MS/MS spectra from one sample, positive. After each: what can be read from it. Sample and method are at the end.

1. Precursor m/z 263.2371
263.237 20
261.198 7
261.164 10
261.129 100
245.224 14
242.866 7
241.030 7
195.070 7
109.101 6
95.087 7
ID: Tentative composition C18H31O+. This ion alone may not settle the call. Much of the strong signal is not assigned to this ion. Eluted at 495 s.

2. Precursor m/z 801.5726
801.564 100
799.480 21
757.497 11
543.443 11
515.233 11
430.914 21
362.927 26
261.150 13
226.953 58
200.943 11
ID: Tentative composition C42H82NaO12+. This ion alone may not settle the call. Much of the strong signal is not assigned to this ion. Eluted at 666 s.

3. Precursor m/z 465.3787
465.380 100 C25H53O7+ (precursor)
463.281 33
399.301 23
315.291 14 C19H39O3+
284.179 17
283.177 99 C12H27O7+
195.125 16
183.211 30 C13H27+
177.113 22
133.086 54
ID: Tentative composition C25H53O7+. Confidence 0.57. Eluted at 427 s.
Chance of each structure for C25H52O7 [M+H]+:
  CCCCCCCCCCCCCOCCOCCOCCOCCOCCOCCO: 0.20
  CCCCCCCCC(CCCC)OCCOCCOCCOCCOCCOCCO: 0.07
  CCCCCCCC(CCCCC)OCCOCCOCCOCCOCCOCCO: 0.07
  CCCCCCC(CCCCC)COCCOCCOCCOCCOCCOCCO: 0.05
  CC(C)CCCCCCCCCCOCCOCCOCCOCCOCCOCCO: 0.03
  not listed: 0.58

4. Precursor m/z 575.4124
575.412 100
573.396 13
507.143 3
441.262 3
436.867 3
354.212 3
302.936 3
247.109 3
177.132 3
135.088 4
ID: Tentative composition C29H60NaO9+. This ion alone may not settle the call. Eluted at 379 s.

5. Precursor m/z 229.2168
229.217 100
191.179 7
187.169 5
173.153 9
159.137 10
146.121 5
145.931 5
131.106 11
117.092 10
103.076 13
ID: Composition C14H29O2+; not identified further. Eluted at 450 s.

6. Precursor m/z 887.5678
887.569 100 C55H75N4O6+ (precursor)
610.279 39
609.270 75 C35H37N4O6+
608.264 27
592.261 14
591.259 36 C35H35N4O5+
559.228 18
550.261 21 C35H36NO5+
549.252 29 C33H33N4O4+
226.953 18
ID: Tentative composition C55H75N4O6+. Likely class: Tetrapyrroles and derivatives. Confidence 0.57. Eluted at 705 s.
Chance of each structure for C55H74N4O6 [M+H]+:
  Bacteriochlorophyll B, CC=C1c2cc3[nH]c4c(c3C)C(=O)C(C(=O)OC)c4c3nc(cc4[nH]c(cc(n2)C1C)c(C(C)=O)c4C)C(C)C3CCC(=O)OCC=C(C)CCCC(C)CCCC(C)CCCC(C)C: 0.13
  C=Cc1c2[nH]c(c1C)C=C1NC(=C3c4[nH]c(c(C)c4C(=O)C3C(=O)OC)C=c3[nH]c(c(C=O)c3CC)=C2)C(CCC(=O)OCC=C(C)CCCC(C)CCCC(C)CCCC(C)C)C1C: 0.06
  not listed: 0.81

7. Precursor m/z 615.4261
615.419 45
613.417 11
613.333 12
600.828 11
360.896 9
325.267 8
320.227 22
319.224 100 C20H31O3+
147.128 12
103.061 11
ID: Tentatively CC(O)CCCCCCCCCCCCCCCCCCCCCC(O)CCOC1OC(CO)C(O)C(O)C1O or a related isomer (C32H64O8, [M+K]+). This ion alone may not settle the call. Confidence 0.54. Eluted at 443 s.

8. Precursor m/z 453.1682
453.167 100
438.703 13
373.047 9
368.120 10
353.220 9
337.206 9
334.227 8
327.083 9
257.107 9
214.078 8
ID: Tentative composition C24H30KO6+. This ion alone may not settle the call. Eluted at 223 s.

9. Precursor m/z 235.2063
235.206 100 C16H27O+ (precursor)
218.197 9
217.193 78 C16H25+
177.164 11 C13H21+
175.148 11 C13H19+
161.134 15 C12H17+
151.112 9 C10H15O+
137.133 13 C10H17+
133.103 12
125.096 9 C8H13O+
ID: Tentative composition C16H27O+. Confidence 0.89. Eluted at 319 s.

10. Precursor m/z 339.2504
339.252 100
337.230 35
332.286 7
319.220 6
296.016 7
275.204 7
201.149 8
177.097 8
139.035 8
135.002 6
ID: Tentative composition C20H35O4+. A better scan would help confirm this. Eluted at 332 s.

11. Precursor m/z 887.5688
887.567 83 C55H75N4O6+ (precursor)
702.864 16
610.271 25
609.266 100 C35H37N4O6+
608.260 25
591.262 34 C35H35N4O5+
549.246 38 C33H33N4O4+
467.533 24
466.534 25
226.952 21
ID: Tentative composition C55H75N4O6+. Likely class: Tetrapyrroles and derivatives. Confidence 0.57. Eluted at 737 s.
Chance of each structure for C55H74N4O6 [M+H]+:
  Bacteriochlorophyll B, CC=C1c2cc3[nH]c4c(c3C)C(=O)C(C(=O)OC)c4c3nc(cc4[nH]c(cc(n2)C1C)c(C(C)=O)c4C)C(C)C3CCC(=O)OCC=C(C)CCCC(C)CCCC(C)CCCC(C)C: 0.16
  C=Cc1c2[nH]c(c1C)C=C1NC(=C3c4[nH]c(c(C)c4C(=O)C3C(=O)OC)C=c3[nH]c(c(C=O)c3CC)=C2)C(CCC(=O)OCC=C(C)CCCC(C)CCCC(C)CCCC(C)C)C1C: 0.05
  C=Cc1c(=CO)c2cc3nc(c4c5nc(cc6[nH]c(cc1[nH]2)c(C)c6CC)=C(C)C5=C(O)C4C(=O)OC)C(CCC(=O)OCC=C(C)CCCC(C)CCCC(C)CCCC(C)C)C3C: 0.04
  not listed: 0.75

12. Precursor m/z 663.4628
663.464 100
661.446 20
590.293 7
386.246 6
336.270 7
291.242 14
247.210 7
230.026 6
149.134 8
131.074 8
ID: Tentative composition C40H64NaO6+. A better scan would help confirm this. Eluted at 371 s.

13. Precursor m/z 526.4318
526.429 76 C27H60NO8+ (precursor)
511.403 12
510.404 43 C26H56NO8+
509.405 100 C27H57O8+
327.201 21 C14H31O8+
290.098 8
227.240 11
221.134 9
177.107 12
133.089 9
ID: Tentative composition C27H60NO8+. This ion alone may not settle the call. Confidence 0.68. Eluted at 394 s.

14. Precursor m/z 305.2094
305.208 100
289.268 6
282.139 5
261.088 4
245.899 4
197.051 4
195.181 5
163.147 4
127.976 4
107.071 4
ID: Tentative composition C19H29O3+. A better scan would help confirm this. Eluted at 434 s.

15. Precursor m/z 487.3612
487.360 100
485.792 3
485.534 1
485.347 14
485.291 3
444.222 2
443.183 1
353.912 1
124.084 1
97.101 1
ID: Tentative composition C25H52NaO7+. This ion alone may not settle the call. Eluted at 386 s.

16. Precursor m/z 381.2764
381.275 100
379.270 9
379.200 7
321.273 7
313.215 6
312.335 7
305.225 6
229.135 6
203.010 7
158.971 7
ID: Tentative composition C24H38NaO2+. This ion alone may not settle the call. Eluted at 491 s.

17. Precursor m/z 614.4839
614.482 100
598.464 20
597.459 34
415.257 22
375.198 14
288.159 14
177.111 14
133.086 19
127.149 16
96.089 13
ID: Composition C31H68NO10+; not identified further. A better scan would help confirm this. Eluted at 389 s.

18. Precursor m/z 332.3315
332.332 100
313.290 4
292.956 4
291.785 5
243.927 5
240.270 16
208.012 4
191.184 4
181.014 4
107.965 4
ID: Tentatively Benzyl-dimethyl-tetradecylammonium, CCCCCCCCCCCCCC[N+](C)(C)Cc1ccccc1 or a related isomer (C23H42N, [M]+). Eluted at 367 s.

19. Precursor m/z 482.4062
482.405 32 C25H56NO7+ (precursor)
467.382 8
466.379 36
465.378 100 C25H53O7+
284.180 11
283.176 50 C12H27O7+
271.261 7
221.140 10
177.112 15
133.087 10
ID: Likely formula C25H52O7 ([M+NH4]+, ion C25H56NO7+). Likely class: Organooxygen compounds. Confidence 0.86. Eluted at 411 s.
Chance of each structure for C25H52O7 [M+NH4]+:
  CCCCCCCCCCCCCOCCOCCOCCOCCOCCOCCO: 0.33
  CC(C)CCCCCCCCCCOCCOCCOCCOCCOCCOCCO: 0.15
  not listed: 0.52

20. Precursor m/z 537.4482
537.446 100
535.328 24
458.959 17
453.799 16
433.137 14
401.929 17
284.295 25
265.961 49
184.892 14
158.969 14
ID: Tentative composition C33H61O5+. A better scan would help confirm this. Eluted at 657 s.

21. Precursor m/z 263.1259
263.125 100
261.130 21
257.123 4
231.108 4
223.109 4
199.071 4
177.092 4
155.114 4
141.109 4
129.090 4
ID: Tentative composition C15H19O4+. A better scan would help confirm this. Eluted at 187 s.

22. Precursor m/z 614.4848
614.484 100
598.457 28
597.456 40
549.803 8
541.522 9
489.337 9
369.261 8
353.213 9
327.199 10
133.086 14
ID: Composition C31H68NO10+; not identified further. A better scan would help confirm this. Eluted at 420 s.

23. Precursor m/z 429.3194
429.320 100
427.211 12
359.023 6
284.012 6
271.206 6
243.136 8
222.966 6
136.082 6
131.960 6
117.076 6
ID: Tentative composition C22H46NaO6+. This ion alone may not settle the call. Eluted at 400 s.

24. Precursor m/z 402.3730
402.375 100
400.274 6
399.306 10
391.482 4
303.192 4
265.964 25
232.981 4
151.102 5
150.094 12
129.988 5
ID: Tentative composition C27H48NO+. A better scan would help confirm this. Eluted at 674 s.

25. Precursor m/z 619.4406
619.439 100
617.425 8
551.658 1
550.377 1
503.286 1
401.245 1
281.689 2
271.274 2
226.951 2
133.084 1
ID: Tentative composition C31H64NaO10+. This ion alone may not settle the call. Eluted at 384 s.

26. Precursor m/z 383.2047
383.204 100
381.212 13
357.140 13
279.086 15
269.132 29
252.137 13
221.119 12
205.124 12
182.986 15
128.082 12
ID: Tentative composition C18H32NaO7+. This ion alone may not settle the call. Much of the strong signal is not assigned to this ion. Eluted at 201 s.

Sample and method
Source: Cyanobacteria
Mass spectrometer: maXis
Study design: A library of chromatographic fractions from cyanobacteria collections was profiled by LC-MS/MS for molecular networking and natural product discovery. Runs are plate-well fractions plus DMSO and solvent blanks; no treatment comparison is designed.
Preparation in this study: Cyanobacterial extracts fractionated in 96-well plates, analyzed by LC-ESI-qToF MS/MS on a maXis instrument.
Sample metadata: method: LC-ESI-qToF MS/MS, maXis
Study: Cyanobacteria
MassIVE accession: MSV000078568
